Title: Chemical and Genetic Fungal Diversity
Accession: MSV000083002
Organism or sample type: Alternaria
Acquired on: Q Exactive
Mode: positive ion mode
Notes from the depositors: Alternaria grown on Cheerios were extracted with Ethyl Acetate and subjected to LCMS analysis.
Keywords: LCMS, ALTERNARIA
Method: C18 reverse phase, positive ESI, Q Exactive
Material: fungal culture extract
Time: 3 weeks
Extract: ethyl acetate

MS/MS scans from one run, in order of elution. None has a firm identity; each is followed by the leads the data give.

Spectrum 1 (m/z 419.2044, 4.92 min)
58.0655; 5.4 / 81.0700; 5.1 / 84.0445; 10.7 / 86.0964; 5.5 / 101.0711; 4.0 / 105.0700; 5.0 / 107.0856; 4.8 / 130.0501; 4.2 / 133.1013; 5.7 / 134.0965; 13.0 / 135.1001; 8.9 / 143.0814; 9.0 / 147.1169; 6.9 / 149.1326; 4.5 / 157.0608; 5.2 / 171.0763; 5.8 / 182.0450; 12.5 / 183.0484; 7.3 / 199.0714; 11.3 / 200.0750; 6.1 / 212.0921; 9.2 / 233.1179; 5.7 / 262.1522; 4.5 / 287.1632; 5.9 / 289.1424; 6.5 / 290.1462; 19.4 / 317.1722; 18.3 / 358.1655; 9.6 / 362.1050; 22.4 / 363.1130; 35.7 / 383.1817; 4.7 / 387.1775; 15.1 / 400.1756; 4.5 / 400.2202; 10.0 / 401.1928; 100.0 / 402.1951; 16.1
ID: The ion is C21H32NaO7+. A better scan would help confirm this.

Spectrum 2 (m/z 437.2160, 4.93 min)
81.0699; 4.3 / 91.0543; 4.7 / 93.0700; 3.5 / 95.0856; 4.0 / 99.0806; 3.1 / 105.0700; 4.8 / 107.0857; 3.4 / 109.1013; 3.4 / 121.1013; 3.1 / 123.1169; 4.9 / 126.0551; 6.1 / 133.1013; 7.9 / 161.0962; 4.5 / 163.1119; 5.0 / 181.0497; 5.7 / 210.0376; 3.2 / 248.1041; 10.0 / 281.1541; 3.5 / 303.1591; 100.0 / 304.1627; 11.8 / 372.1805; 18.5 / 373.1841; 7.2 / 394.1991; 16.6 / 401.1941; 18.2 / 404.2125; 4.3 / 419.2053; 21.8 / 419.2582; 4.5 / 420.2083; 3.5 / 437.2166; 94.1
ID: C21H34NaO8+; most likely C21H34O8 as [M+Na]+. No structure assigned. A better scan would help confirm this.
Peaks:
  81.0699 = C6H9+
  91.0543 = C7H7+
  95.0856 = C7H11+
  105.0700 = C8H9+
  123.1169 = C9H15+
  133.1013 = C10H13+
  161.0962 = C11H13O+
  163.1119 = C11H15O+
  181.0497 = C9H9O4+
  303.1591 = C18H23O4+
  419.2053 = C21H32NaO7+
  437.2166 = C21H34NaO8+ precursor

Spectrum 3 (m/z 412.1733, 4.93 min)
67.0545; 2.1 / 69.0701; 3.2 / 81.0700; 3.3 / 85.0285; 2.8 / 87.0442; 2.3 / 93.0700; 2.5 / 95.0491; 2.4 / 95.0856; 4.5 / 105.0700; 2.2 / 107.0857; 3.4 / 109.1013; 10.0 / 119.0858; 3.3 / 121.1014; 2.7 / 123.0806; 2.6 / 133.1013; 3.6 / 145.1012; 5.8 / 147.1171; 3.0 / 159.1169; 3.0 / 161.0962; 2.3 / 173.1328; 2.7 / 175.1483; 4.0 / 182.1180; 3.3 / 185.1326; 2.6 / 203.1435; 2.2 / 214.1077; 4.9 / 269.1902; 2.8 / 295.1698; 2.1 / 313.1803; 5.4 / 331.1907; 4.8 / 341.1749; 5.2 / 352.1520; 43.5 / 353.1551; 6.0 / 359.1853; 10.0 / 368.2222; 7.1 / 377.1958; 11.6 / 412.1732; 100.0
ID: C21H27NNaO6+; most likely C21H27NO6 as [M+Na]+. No structure assigned. Another ion of the same compound would help confirm this.
Peaks:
  67.0545 = C5H7+
  69.0701 = C5H9+
  81.0700 = C6H9+
  85.0285 = C4H5O2+
  87.0442 = C4H7O2+
  93.0700 = C7H9+
  95.0491 = C6H7O+
  95.0856 = C7H11+
  105.0700 = C8H9+
  107.0857 = C8H11+
  109.1013 = C8H13+
  119.0858 = C9H11+
  123.0806 = C8H11O+
  133.1013 = C10H13+
  145.1012 = C11H13+
  147.1171 = C11H15+
  159.1169 = C12H15+
  161.0962 = C11H13O+
  173.1328 = C13H17+
  175.1483 = C13H19+
  182.1180 = C10H16NO2+
  185.1326 = C14H17+
  203.1435 = C14H19O+
  214.1077 = C10H16NO4+
  269.1902 = C19H25O+
  295.1698 = C20H23O2+
  313.1803 = C20H25O3+
  331.1907 = C20H27O4+
  341.1749 = C21H25O4+
  352.1520 = C19H23NNaO4+
  359.1853 = C21H27O5+
  412.1732 = C21H27NNaO6+ precursor

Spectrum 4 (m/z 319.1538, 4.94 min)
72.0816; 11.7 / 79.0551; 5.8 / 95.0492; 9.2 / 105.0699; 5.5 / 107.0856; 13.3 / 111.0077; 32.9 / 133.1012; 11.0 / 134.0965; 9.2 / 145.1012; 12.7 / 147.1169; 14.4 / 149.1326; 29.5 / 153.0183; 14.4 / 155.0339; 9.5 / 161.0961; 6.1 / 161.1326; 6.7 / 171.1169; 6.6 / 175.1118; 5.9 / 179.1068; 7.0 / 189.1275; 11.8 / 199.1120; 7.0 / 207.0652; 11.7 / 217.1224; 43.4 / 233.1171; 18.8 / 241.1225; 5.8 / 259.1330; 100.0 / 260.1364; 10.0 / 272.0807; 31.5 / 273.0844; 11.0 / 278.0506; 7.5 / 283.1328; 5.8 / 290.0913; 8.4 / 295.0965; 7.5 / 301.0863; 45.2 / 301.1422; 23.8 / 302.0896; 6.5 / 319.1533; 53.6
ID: C18H23O5+; most likely C18H22O5 as [M+H]+. No structure assigned.
Peaks:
  79.0551 = C6H7+
  95.0492 = C6H7O+
  105.0699 = C8H9+
  107.0856 = C8H11+
  111.0077 = C5H3O3+
  133.1012 = C10H13+
  145.1012 = C11H13+
  147.1169 = C11H15+
  149.1326 = C11H17+
  153.0183 = C7H5O4+
  155.0339 = C7H7O4+
  161.0961 = C11H13O+
  161.1326 = C12H17+
  171.1169 = C13H15+
  175.1118 = C12H15O+
  179.1068 = C11H15O2+
  189.1275 = C13H17O+
  199.1120 = C14H15O+
  207.0652 = C11H11O4+
  217.1224 = C14H17O2+
  233.1171 = C14H17O3+
  241.1225 = C16H17O2+
  259.1330 = C16H19O3+
  283.1328 = C18H19O3+
  319.1533 = C18H23O5+ precursor

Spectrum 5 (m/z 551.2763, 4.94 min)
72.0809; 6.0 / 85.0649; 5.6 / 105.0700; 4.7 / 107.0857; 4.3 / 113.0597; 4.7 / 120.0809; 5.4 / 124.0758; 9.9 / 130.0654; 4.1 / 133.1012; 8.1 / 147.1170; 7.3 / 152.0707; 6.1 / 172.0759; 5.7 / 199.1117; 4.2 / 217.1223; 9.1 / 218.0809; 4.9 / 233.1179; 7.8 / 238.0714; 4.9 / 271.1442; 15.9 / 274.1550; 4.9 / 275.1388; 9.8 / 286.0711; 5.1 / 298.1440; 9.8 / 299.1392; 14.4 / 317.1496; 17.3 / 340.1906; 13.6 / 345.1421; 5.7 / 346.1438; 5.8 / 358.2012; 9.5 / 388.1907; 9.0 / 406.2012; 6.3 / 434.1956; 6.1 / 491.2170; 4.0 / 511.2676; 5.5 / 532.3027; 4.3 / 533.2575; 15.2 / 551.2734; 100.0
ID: C31H39N2O7+; most likely C31H38N2O7 as [M+H]+. No structure assigned.
Peaks:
  72.0809 = C4H10N+
  85.0649 = C5H9O+
  105.0700 = C8H9+
  107.0857 = C8H11+
  113.0597 = C6H9O2+
  120.0809 = C8H10N+
  124.0758 = C7H10NO+
  130.0654 = C9H8N+
  133.1012 = C10H13+
  147.1170 = C11H15+
  152.0707 = C8H10NO2+
  172.0759 = C11H10NO+
  199.1117 = C14H15O+
  217.1223 = C14H17O2+
  218.0809 = C12H12NO3+
  233.1179 = C14H17O3+
  238.0714 = C11H12NO5+
  271.1442 = C16H19N2O2+
  275.1388 = C15H19N2O3+
  286.0711 = C15H12NO5+
  298.1440 = C18H20NO3+
  299.1392 = C17H19N2O3+
  317.1496 = C17H21N2O4+
  340.1906 = C21H26NO3+
  346.1438 = C22H20NO3+
  358.2012 = C21H28NO4+
  388.1907 = C25H26NO3+
  406.2012 = C25H28NO4+
  434.1956 = C26H28NO5+
  491.2170 = C28H31N2O6+
  511.2676 = C30H39O7+
  551.2734 = C31H39N2O7+ precursor

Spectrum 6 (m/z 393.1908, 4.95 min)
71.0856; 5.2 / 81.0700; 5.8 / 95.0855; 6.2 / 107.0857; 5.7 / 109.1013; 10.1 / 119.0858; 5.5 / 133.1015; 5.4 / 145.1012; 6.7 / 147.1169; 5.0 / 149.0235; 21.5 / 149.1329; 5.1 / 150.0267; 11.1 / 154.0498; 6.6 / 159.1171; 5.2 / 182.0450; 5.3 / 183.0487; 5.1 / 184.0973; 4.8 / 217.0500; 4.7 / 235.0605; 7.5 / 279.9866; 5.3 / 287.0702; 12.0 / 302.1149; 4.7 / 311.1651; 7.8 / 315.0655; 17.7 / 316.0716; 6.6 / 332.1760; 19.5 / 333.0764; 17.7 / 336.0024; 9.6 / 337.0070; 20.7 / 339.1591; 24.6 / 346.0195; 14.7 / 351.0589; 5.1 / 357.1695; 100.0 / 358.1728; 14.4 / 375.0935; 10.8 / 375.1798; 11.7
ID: The ion is C21H29O7+. A better scan would help confirm this.
Peaks:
  71.0856 = C5H11+
  81.0700 = C6H9+
  95.0855 = C7H11+
  107.0857 = C8H11+
  109.1013 = C8H13+
  119.0858 = C9H11+
  133.1015 = C10H13+
  145.1012 = C11H13+
  147.1169 = C11H15+
  149.0235 = C8H5O3+
  149.1329 = C11H17+
  159.1171 = C12H15+
  217.0500 = C12H9O4+
  235.0605 = C12H11O5+
  311.1651 = C20H23O3+
  339.1591 = C21H23O4+
  357.1695 = C21H25O5+
  375.1798 = C21H27O6+

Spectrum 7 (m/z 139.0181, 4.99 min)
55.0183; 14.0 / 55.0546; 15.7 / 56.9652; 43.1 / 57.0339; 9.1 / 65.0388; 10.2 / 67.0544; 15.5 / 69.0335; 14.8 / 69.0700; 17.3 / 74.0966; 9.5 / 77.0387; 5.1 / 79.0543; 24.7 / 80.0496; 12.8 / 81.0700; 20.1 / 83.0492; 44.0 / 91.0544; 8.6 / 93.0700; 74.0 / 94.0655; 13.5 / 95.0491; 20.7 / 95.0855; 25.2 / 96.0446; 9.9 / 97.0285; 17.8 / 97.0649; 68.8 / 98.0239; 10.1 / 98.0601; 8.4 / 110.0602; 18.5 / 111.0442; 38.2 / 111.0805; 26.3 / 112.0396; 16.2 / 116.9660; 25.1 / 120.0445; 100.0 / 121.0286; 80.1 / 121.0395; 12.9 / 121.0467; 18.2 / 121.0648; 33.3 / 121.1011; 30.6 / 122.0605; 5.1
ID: Likely calcium adduct ion: CaC4H7N2O+. A better scan would help confirm this.

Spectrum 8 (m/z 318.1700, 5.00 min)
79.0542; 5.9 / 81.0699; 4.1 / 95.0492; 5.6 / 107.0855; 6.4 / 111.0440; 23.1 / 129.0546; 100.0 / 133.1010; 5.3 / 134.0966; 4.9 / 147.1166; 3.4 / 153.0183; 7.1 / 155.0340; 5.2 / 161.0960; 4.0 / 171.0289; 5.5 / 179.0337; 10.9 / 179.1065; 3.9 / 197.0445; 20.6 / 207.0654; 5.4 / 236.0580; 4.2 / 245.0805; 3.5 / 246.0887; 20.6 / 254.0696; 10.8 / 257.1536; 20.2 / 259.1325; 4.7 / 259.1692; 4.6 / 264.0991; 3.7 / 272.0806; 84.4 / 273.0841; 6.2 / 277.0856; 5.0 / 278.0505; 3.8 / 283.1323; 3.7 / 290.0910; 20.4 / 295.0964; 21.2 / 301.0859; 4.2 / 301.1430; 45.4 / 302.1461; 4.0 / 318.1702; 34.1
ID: C18H24NO4+; most likely C18H20O4 as [M+NH4]+. No structure assigned.
Peaks:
  79.0542 = C6H7+
  81.0699 = C6H9+
  95.0492 = C6H7O+
  107.0855 = C8H11+
  111.0440 = C6H7O2+
  129.0546 = C6H9O3+
  133.1010 = C10H13+
  153.0183 = C7H5O4+
  155.0340 = C7H7O4+
  161.0960 = C11H13O+
  179.0337 = C9H7O4+
  207.0654 = C11H11O4+
  246.0887 = C14H14O4+•
  257.1536 = C17H21O2+
  259.1325 = C16H19O3+
  259.1692 = C17H23O2+
  301.1430 = C18H21O4+
  318.1702 = C18H24NO4+ precursor

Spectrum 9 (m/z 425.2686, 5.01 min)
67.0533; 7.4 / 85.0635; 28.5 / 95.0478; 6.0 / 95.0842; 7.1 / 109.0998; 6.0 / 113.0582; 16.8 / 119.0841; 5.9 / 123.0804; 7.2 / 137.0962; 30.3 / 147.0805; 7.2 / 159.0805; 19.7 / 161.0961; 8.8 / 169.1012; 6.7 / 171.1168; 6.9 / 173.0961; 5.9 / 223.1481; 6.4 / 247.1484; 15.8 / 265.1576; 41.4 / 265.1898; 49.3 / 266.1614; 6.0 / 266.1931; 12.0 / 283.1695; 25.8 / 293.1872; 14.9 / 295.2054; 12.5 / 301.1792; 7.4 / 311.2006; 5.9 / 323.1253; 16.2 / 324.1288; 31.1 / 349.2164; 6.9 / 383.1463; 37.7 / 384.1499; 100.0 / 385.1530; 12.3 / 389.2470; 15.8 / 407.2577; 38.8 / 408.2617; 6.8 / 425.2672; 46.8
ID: Tentative composition C27H37O4+. A better scan would help confirm this.

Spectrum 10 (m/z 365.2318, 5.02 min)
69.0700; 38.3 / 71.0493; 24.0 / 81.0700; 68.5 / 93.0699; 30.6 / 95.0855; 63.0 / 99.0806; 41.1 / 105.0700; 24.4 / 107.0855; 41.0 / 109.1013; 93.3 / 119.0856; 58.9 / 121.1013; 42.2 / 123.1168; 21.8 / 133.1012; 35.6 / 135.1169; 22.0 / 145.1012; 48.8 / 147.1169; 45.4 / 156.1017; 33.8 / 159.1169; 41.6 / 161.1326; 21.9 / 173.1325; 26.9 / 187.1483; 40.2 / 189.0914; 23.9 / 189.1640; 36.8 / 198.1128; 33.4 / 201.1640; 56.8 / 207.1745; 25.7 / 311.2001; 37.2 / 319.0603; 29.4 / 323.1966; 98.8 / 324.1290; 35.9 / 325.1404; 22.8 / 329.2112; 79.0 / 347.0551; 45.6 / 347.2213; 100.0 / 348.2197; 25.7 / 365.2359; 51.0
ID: C21H33O5+; most likely C21H32O5 as [M+H]+. No structure assigned.
Peaks:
  69.0700 = C5H9+
  71.0493 = C4H7O+
  81.0700 = C6H9+
  93.0699 = C7H9+
  95.0855 = C7H11+
  99.0806 = C6H11O+
  105.0700 = C8H9+
  107.0855 = C8H11+
  109.1013 = C8H13+
  119.0856 = C9H11+
  123.1168 = C9H15+
  133.1012 = C10H13+
  135.1169 = C10H15+
  145.1012 = C11H13+
  147.1169 = C11H15+
  159.1169 = C12H15+
  161.1326 = C12H17+
  173.1325 = C13H17+
  187.1483 = C14H19+
  189.0914 = C12H13O2+
  189.1640 = C14H21+
  201.1640 = C15H21+
  207.1745 = C14H23O+
  311.2001 = C21H27O2+
  329.2112 = C21H29O3+
  347.2213 = C21H31O4+
  365.2359 = C21H33O5+ precursor

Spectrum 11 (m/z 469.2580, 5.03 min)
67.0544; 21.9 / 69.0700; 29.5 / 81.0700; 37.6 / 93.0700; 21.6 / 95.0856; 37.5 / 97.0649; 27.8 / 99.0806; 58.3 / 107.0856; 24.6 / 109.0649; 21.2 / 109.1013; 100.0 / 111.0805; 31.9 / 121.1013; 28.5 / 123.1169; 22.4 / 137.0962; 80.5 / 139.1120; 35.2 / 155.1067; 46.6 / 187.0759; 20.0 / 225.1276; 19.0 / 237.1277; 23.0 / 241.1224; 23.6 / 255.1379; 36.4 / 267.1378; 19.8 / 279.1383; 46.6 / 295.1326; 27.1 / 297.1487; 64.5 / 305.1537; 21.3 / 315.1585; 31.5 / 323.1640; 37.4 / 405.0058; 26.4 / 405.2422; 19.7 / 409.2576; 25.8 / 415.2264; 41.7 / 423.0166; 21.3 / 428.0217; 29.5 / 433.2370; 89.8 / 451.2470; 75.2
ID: Tentative composition C28H37O6+. A better scan would help confirm this.
Peaks:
  67.0544 = C5H7+
  69.0700 = C5H9+
  81.0700 = C6H9+
  93.0700 = C7H9+
  95.0856 = C7H11+
  97.0649 = C6H9O+
  99.0806 = C6H11O+
  107.0856 = C8H11+
  109.0649 = C7H9O+
  109.1013 = C8H13+
  111.0805 = C7H11O+
  123.1169 = C9H15+
  137.0962 = C9H13O+
  139.1120 = C9H15O+
  155.1067 = C9H15O2+
  187.0759 = C12H11O2+
  225.1276 = C16H17O+
  237.1277 = C17H17O+
  241.1224 = C16H17O2+
  255.1379 = C17H19O2+
  267.1378 = C18H19O2+
  279.1383 = C19H19O2+
  295.1326 = C19H19O3+
  297.1487 = C19H21O3+
  305.1537 = C21H21O2+
  315.1585 = C19H23O4+
  323.1640 = C21H23O3+
  405.2422 = C27H33O3+
  415.2264 = C28H31O3+
  433.2370 = C28H33O4+
  451.2470 = C28H35O5+

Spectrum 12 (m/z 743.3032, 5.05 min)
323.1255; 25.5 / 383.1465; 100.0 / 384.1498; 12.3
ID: Tentative composition C40H48NaO12+.
Peaks:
  323.1255 = C18H20NaO4+
  383.1465 = C20H24NaO6+

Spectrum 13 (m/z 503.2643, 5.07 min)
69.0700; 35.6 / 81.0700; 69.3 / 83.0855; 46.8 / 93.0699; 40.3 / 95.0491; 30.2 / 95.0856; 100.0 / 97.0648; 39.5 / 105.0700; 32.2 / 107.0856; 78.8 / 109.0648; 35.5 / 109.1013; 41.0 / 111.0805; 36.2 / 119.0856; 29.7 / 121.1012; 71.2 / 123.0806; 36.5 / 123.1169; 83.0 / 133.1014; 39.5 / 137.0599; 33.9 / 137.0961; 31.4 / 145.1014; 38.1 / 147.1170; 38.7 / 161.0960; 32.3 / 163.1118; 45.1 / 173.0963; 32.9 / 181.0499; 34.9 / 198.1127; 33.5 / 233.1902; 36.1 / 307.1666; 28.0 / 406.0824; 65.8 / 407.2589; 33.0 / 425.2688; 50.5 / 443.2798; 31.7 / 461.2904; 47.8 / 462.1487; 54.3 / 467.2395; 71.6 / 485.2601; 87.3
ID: Tentative composition C28H39O8+.
Peaks:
  69.0700 = C5H9+
  81.0700 = C6H9+
  83.0855 = C6H11+
  93.0699 = C7H9+
  95.0491 = C6H7O+
  95.0856 = C7H11+
  97.0648 = C6H9O+
  105.0700 = C8H9+
  107.0856 = C8H11+
  109.0648 = C7H9O+
  109.1013 = C8H13+
  111.0805 = C7H11O+
  119.0856 = C9H11+
  123.0806 = C8H11O+
  123.1169 = C9H15+
  133.1014 = C10H13+
  137.0599 = C8H9O2+
  137.0961 = C9H13O+
  145.1014 = C11H13+
  147.1170 = C11H15+
  161.0960 = C11H13O+
  163.1118 = C11H15O+
  173.0963 = C12H13O+
  181.0499 = C9H9O4+
  233.1902 = C16H25O+
  407.2589 = C27H35O3+
  425.2688 = C27H37O4+

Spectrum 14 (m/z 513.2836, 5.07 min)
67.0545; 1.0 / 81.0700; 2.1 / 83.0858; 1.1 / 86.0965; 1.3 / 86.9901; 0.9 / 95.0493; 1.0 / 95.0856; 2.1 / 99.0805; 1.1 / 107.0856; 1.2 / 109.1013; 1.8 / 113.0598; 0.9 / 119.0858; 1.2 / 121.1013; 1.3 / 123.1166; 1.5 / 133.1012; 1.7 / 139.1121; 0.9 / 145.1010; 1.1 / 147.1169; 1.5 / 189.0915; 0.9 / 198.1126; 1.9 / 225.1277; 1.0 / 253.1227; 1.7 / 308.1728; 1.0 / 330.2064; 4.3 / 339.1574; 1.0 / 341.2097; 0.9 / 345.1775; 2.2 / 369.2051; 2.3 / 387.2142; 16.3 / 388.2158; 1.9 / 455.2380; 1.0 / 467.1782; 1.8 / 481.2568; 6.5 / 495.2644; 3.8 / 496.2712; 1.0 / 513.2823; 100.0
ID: C28H42NaO7+; most likely C28H42O7 as [M+Na]+. No structure assigned. A better scan would help confirm this.
Peaks:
  67.0545 = C5H7+
  81.0700 = C6H9+
  83.0858 = C6H11+
  95.0493 = C6H7O+
  95.0856 = C7H11+
  99.0805 = C6H11O+
  107.0856 = C8H11+
  109.1013 = C8H13+
  113.0598 = C6H9O2+
  119.0858 = C9H11+
  123.1166 = C9H15+
  133.1012 = C10H13+
  139.1121 = C9H15O+
  145.1010 = C11H13+
  147.1169 = C11H15+
  189.0915 = C12H13O2+
  225.1277 = C16H17O+
  253.1227 = C17H17O2+
  339.1574 = C19H24NaO4+
  341.2097 = C20H30NaO3+
  369.2051 = C23H29O4+
  387.2142 = C21H32NaO5+
  481.2568 = C27H38NaO6+
  513.2823 = C28H42NaO7+ precursor

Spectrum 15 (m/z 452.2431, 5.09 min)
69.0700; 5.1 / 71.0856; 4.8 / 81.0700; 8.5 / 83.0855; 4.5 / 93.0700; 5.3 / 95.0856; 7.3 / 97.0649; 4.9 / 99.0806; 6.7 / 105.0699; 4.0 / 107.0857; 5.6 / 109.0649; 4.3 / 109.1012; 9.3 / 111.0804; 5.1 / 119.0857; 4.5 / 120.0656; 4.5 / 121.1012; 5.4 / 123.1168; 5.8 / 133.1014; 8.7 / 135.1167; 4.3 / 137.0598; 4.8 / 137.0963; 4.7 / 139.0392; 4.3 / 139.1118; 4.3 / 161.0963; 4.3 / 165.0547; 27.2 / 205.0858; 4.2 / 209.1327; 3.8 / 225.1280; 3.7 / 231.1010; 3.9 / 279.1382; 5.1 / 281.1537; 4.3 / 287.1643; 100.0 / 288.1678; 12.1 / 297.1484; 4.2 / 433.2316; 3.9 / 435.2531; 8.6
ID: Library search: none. Ranked ion formulas (unconfirmed): C27H34NO5+ (score 0.82, explains 89%). Assuming C27H34NO5+: fragment formulas: 297.1484 C19H21O3+, 287.1643 C18H23O3+, 281.1537 C19H21O2+, 279.1382 C19H19O2+, 205.0858 C12H13O3+, 165.0547 C9H9O3+, 161.0963 C11H13O+, 139.1118 C9H15O+, 139.0392 C7H7O3+, 137.0963 C9H13O+, 137.0598 C8H9O2+, 135.1167 C10H15+, 133.1014 C10H13+, 123.1168 C9H15+, 120.0656 C4H10NO3+, 119.0857 C9H11+, 111.0804 C7H11O+, 109.1012 C8H13+, 109.0649 C7H9O+, 107.0857 C8H11+, 99.0806 C6H11O+, 97.0649 C6H9O+, 95.0856 C7H11+, 93.0700 C7H9+, 83.0855 C6H11+, 81.0700 C6H9+, 71.0856 C5H11+, 69.0700 C5H9+.

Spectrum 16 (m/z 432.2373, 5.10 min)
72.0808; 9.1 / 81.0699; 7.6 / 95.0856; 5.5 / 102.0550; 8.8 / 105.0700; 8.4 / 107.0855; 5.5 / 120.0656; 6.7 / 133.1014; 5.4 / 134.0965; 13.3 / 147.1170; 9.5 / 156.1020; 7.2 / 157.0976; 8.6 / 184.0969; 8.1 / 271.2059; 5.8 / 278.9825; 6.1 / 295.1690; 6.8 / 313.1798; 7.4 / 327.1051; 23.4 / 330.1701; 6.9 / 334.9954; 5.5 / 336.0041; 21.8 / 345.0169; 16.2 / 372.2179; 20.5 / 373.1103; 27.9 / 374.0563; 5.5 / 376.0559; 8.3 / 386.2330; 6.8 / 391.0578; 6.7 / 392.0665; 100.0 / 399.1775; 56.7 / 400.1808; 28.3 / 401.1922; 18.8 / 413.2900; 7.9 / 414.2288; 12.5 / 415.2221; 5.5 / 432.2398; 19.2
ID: Tentative composition C24H34NO6+. A better scan would help confirm this. Much of the strong signal is not assigned to this ion.
